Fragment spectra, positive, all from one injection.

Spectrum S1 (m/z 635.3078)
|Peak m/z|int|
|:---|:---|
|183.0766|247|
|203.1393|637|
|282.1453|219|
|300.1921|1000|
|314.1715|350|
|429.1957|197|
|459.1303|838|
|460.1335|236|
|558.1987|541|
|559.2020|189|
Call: Not annotated. RT 1467 s.

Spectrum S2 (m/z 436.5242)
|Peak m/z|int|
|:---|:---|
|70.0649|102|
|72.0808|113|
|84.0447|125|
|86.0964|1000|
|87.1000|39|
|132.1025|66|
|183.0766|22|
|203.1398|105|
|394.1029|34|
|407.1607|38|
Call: By mass alone: 132.1025 C6H14NO2+, 86.0964 C5H12N+, 84.0447 C4H6NO+, 72.0808 C4H10N+, 70.0649 C4H8N+. Possible markers: 86.0964 (leucine or isoleucine immonium). RT 1468 s.

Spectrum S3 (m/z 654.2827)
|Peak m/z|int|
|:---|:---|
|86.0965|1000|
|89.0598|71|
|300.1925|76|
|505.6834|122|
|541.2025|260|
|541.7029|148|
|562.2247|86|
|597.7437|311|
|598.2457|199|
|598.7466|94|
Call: By mass alone: 89.0598 C4H9O2+, 86.0965 C5H12N+. Possible markers: 86.0965 (leucine or isoleucine immonium). RT 1472 s.

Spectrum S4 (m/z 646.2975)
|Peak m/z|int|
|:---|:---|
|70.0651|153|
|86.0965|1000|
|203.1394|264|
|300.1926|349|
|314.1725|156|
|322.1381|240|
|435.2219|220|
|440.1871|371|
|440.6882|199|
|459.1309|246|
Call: By mass alone: 86.0965 C5H12N+, 70.0651 C4H8N+. Possible markers: 86.0965 (leucine or isoleucine immonium), 70.0651 (proline immonium). RT 1475 s.

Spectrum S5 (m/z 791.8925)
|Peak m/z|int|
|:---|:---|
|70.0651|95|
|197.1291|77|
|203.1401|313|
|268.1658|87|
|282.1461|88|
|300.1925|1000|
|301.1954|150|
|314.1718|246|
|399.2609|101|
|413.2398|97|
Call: By mass alone: 70.0651 C4H8N+. RT 1478 s.

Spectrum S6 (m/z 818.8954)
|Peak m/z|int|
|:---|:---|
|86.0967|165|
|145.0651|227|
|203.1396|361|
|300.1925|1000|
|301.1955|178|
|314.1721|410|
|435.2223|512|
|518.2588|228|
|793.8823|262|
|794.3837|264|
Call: By mass alone: 86.0967 C5H12N+. Possible markers: 86.0967 (leucine or isoleucine immonium). RT 1484 s.

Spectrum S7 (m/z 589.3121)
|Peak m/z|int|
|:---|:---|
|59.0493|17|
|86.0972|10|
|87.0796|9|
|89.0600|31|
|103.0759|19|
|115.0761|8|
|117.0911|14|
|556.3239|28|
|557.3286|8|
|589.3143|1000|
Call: By mass alone: 117.0911 C6H13O2+, 115.0761 C6H11O2+, 103.0759 C5H11O2+, 89.0600 C4H9O2+, 86.0972 C5H12N+, 59.0493 C3H7O+. Possible markers: 89.0600 (polyethylene glycol unit), 86.0972 (leucine or isoleucine immonium). RT 1488 s.

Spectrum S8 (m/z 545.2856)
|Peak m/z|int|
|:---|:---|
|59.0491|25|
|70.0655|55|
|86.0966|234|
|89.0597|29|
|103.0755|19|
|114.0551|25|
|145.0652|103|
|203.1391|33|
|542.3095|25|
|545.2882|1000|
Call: By mass alone: 114.0551 C5H8NO2+, 103.0755 C5H11O2+, 89.0597 C4H9O2+, 86.0966 C5H12N+, 70.0655 C4H8N+, 59.0491 C3H7O+. Possible markers: 86.0966 (leucine or isoleucine immonium), 70.0655 (proline immonium). RT 1493 s.

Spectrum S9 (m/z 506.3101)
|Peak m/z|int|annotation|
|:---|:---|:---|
|84.0445|563||
|97.0650|1000|C6H9O+|
|102.0549|449||
|115.0756|391|C6H11O2+|
|133.1012|389|C10H13+|
|135.1172|321|C10H15+|
|159.1164|388|C12H15+|
|470.2915|445|C28H40NO5+|
|503.3552|772||
|504.3583|380||
Call: Tentative composition C28H44NO7+. (p = 0.83). RT 1494 s.

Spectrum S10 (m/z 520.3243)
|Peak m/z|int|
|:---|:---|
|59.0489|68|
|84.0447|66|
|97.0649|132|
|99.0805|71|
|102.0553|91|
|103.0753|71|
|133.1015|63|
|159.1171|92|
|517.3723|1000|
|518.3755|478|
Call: By mass alone: 159.1171 C12H15+, 133.1015 C10H13+, 103.0753 C5H11O2+, 102.0553 C4H8NO2+, 99.0805 C6H11O+, 97.0649 C6H9O+, 84.0447 C4H6NO+, 59.0489 C3H7O+. RT 1508 s.

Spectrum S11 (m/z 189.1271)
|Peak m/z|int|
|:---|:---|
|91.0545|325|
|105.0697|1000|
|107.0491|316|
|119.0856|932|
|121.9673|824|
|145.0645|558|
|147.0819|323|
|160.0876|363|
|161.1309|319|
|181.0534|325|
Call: The ion is C13H17O+. RT 1512 s.

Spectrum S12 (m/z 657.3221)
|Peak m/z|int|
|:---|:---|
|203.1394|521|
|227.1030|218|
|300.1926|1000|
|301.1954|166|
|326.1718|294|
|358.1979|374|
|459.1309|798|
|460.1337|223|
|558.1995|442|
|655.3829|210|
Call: No annotation. RT 1526 s.

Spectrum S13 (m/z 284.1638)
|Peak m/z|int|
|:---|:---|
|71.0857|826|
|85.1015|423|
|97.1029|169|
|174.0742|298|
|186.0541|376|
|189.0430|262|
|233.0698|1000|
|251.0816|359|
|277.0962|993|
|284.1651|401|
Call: Tentative composition C18H22NO2+. RT 1543 s.

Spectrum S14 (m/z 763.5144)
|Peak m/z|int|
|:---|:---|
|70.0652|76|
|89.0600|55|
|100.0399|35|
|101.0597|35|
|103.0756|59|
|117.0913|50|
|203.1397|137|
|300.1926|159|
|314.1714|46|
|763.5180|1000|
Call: By mass alone: 117.0913 C6H13O2+, 103.0756 C5H11O2+, 101.0597 C5H9O2+, 100.0399 C4H6NO2+, 89.0600 C4H9O2+, 70.0652 C4H8N+. Possible markers: 89.0600 (polyethylene glycol unit), 70.0652 (proline immonium). RT 1545 s.

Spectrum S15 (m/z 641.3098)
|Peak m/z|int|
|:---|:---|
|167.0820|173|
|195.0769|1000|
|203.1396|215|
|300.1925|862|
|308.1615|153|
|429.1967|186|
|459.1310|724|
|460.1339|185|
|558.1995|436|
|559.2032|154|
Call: By mass alone: 167.0820 C8H11N2O2+. RT 1555 s.

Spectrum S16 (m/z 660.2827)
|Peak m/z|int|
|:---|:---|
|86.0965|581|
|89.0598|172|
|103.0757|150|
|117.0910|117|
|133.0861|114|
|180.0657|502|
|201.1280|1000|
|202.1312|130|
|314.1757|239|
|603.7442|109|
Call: By mass alone: 133.0861 C6H13O3+, 117.0910 C6H13O2+, 103.0757 C5H11O2+, 89.0598 C4H9O2+, 86.0965 C5H12N+. Possible markers: 89.0598 (polyethylene glycol unit), 86.0965 (leucine or isoleucine immonium). RT 1556 s.

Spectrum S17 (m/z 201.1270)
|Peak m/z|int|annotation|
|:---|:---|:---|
|67.0539|469|C5H7+|
|81.0700|365|C6H9+|
|83.0849|397|C6H11+|
|84.9606|435||
|91.0540|433|C7H7+|
|93.0699|493|C7H9+|
|95.0855|790|C7H11+|
|105.0709|468|C8H9+|
|107.0498|1000|C7H7O+|
|131.0867|365|C10H11+|
Call: Tentative composition C14H17O+. (p = 0.66). RT 1559 s.

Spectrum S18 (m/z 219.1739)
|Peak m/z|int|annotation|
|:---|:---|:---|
|81.0699|50|C6H9+|
|107.0863|68|C8H11+|
|121.1021|61|C9H13+|
|135.0803|48|C9H11O+|
|139.1121|69|C9H15O+|
|149.0952|42||
|163.1115|109|C11H15O+|
|177.1264|61||
|191.1429|73|C13H19O+|
|219.1747|1000|precursor|
Call: C15H23O+; most likely C15H22O as [M+H]+. No structure assigned. (p = 0.86). RT 1572 s.

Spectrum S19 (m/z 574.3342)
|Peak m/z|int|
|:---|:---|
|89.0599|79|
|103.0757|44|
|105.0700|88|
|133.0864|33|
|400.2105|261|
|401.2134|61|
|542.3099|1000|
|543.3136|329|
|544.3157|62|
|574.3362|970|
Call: Precursor loses CH4O to 542.3099. By mass alone: 105.0700 C8H9+, 89.0599 C4H9O2+. RT 1584 s.

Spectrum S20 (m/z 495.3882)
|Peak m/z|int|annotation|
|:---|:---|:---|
|59.0493|113|C3H7O+|
|71.0863|156|C5H11+|
|85.1013|107|C6H13+|
|87.0439|83|C4H7O2+|
|89.0601|1000|C4H9O2+|
|103.0753|89|C5H11O2+|
|105.0703|127|C8H9+|
|117.0917|86|C6H13O2+|
|133.0860|195|C6H13O3+|
|369.2256|148||
Call: C26H55O8+; most likely C26H54O8 as [M+H]+. No structure assigned. (p = 0.75). RT 1605 s.
Structure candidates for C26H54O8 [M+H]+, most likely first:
- Dodecylheptaglycol, CCCCCCCCCCCCOCCOCCOCCOCCOCCOCCOCCO 0.38
- CCCCCCCOCCOCCOCCOCCOCCOCCOCCOCCCCC 0.11
- CCCCCCCCCCCOCC(C)OCCOCCOCCOCCOCCOCCO 0.04
- CCCCCCOCCOCCOCCOCCOCCOCCOCCOCCCCCC 0.03
- other 0.44

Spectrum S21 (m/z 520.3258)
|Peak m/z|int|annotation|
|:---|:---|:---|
|59.0495|342|C3H7O+|
|89.0600|515||
|97.0651|1000|C6H9O+|
|107.0860|362|C8H11+|
|133.1017|900|C10H13+|
|159.1171|363|C12H15+|
|213.1638|550|C16H21+|
|227.1798|356|C17H23+|
|484.3065|372|C29H42NO5+|
|517.3720|729||
Call: C29H46NO7+; most likely C29H45NO7 as [M+H]+. No structure assigned. (p = 0.78). RT 1616 s.
Structure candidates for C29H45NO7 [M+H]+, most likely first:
- COC(=O)CCC(C)C1CCC2C3C(=NO)CC4CC(OC(C)=O)CCC4(C)C3CC(OC(C)=O)C12C 0.08
- CC(O)C(NC(=O)CCC(C)C1CCC2C3C(C=O)CC4CC(=O)CCC4(C)C3CC(O)C12C)C(=O)O (in silico) 0.08
- other 0.84

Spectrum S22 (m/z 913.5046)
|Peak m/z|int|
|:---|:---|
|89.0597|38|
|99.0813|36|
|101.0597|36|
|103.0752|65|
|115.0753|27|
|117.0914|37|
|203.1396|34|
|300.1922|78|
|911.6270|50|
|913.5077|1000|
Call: By mass alone: 117.0914 C6H13O2+, 115.0753 C6H11O2+, 101.0597 C5H9O2+, 99.0813 C6H11O+, 89.0597 C4H9O2+. Possible markers: 89.0597 (polyethylene glycol unit). RT 1621 s.

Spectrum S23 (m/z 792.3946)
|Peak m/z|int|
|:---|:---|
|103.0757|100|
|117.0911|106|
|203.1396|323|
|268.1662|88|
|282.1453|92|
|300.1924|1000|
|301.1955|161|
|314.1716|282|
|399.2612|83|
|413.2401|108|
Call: By mass alone: 117.0911 C6H13O2+, 103.0757 C5H11O2+. RT 1641 s.

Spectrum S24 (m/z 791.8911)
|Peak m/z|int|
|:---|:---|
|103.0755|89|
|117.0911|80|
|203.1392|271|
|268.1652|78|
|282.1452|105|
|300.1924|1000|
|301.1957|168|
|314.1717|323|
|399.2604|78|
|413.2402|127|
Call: By mass alone: 117.0911 C6H13O2+, 103.0755 C5H11O2+. RT 1642 s.

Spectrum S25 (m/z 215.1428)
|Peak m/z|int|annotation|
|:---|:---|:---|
|69.0695|1000|C5H9+|
|71.0850|237|C5H11+|
|73.0643|186|C4H9O+|
|83.0857|348|C6H11+|
|93.0714|235||
|95.0855|549|C7H11+|
|97.0646|372|C6H9O+|
|121.1007|196|C9H13+|
|145.0650|186|C10H9O+|
|213.0655|204||
Call: Tentative composition C15H19O+. (p = 0.89). RT 1646 s.

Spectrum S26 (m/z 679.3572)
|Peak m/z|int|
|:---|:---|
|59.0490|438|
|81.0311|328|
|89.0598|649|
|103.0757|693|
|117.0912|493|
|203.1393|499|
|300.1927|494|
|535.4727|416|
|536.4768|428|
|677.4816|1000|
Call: By mass alone: 117.0912 C6H13O2+, 103.0757 C5H11O2+, 89.0598 C4H9O2+, 59.0490 C3H7O+. Possible markers: 89.0598 (polyethylene glycol unit). RT 1653 s.

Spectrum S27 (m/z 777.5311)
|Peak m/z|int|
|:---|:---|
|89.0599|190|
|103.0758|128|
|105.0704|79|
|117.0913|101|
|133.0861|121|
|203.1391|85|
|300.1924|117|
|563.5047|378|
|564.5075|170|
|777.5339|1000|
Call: By mass alone: 133.0861 C6H13O3+, 117.0913 C6H13O2+, 105.0704 C8H9+, 103.0758 C5H11O2+, 89.0599 C4H9O2+. Possible markers: 133.0861 (polyethylene glycol unit), 89.0599 (polyethylene glycol unit). RT 1655 s.

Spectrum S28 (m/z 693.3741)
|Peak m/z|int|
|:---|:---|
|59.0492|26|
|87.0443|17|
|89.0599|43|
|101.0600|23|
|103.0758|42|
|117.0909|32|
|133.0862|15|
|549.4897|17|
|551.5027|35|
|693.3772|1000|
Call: By mass alone: 133.0862 C6H13O3+, 103.0758 C5H11O2+, 101.0600 C5H9O2+, 89.0599 C4H9O2+, 87.0443 C4H7O2+, 59.0492 C3H7O+. Possible markers: 133.0862 (polyethylene glycol unit), 89.0599 (polyethylene glycol unit). RT 1658 s.

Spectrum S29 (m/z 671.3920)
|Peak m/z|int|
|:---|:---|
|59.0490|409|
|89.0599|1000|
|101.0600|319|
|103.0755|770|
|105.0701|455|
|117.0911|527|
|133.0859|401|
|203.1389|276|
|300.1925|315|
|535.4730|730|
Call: By mass alone: 133.0859 C6H13O3+, 117.0911 C6H13O2+, 105.0701 C8H9+, 103.0755 C5H11O2+, 101.0600 C5H9O2+, 89.0599 C4H9O2+, 59.0490 C3H7O+. Possible markers: 133.0859 (polyethylene glycol unit), 89.0599 (polyethylene glycol unit). RT 1659 s.

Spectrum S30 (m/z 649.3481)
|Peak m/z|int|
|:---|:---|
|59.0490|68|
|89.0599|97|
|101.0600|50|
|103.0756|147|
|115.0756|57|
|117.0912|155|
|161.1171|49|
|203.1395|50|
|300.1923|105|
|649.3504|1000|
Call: By mass alone: 117.0912 C6H13O2+, 115.0756 C6H11O2+, 103.0756 C5H11O2+, 101.0600 C5H9O2+, 89.0599 C4H9O2+, 59.0490 C3H7O+. Possible markers: 89.0599 (polyethylene glycol unit). RT 1662 s.

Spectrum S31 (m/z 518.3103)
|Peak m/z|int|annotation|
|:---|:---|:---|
|59.0487|286|C3H7O+|
|89.0593|328||
|95.0492|1000|C6H7O+|
|99.0809|228|C6H11O+|
|102.0554|264|C4H8NO2+|
|103.0762|247|C5H11O2+|
|185.1333|303|C14H17+|
|211.1486|518|C16H19+|
|225.1641|471|C17H21+|
|482.2906|230|C29H40NO5+|
Call: Tentative composition C29H44NO7+. (p = 0.77). RT 1667 s.

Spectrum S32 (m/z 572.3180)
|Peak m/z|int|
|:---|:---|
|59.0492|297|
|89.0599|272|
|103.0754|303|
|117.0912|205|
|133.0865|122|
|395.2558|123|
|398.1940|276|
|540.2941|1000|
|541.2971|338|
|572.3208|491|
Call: Precursor loses CH4O to 540.2941. By mass alone: 133.0865 C6H13O3+, 117.0912 C6H13O2+, 103.0754 C5H11O2+, 89.0599 C4H9O2+, 59.0492 C3H7O+. Possible markers: 89.0599 (polyethylene glycol unit). RT 1667 s.

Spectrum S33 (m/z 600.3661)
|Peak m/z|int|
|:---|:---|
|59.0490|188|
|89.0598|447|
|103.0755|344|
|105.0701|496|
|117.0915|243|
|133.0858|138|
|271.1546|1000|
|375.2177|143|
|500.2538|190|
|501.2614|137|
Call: By mass alone: 117.0915 C6H13O2+, 105.0701 C8H9+, 103.0755 C5H11O2+, 89.0598 C4H9O2+, 59.0490 C3H7O+. Possible markers: 89.0598 (polyethylene glycol unit). RT 1673 s.

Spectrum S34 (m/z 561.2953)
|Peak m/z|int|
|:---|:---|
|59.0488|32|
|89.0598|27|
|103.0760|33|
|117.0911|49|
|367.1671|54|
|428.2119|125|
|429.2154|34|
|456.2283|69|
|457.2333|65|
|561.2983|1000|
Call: By mass alone: 117.0911 C6H13O2+, 103.0760 C5H11O2+, 89.0598 C4H9O2+, 59.0488 C3H7O+. Possible markers: 89.0598 (polyethylene glycol unit). Ranked ion formulas (unconfirmed): C33H41N2O6+ (89% of fragment height). RT 1685 s.

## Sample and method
Sample origin: Streptomyces
MS platform: maXis
Preparation in this study: Cultures grown in DMBgly, KsB, MM9 or R4 media; extracts analysed by LC-MS/MS on a maXis qTOF.
Strain: DH12
Medium: R4
Title: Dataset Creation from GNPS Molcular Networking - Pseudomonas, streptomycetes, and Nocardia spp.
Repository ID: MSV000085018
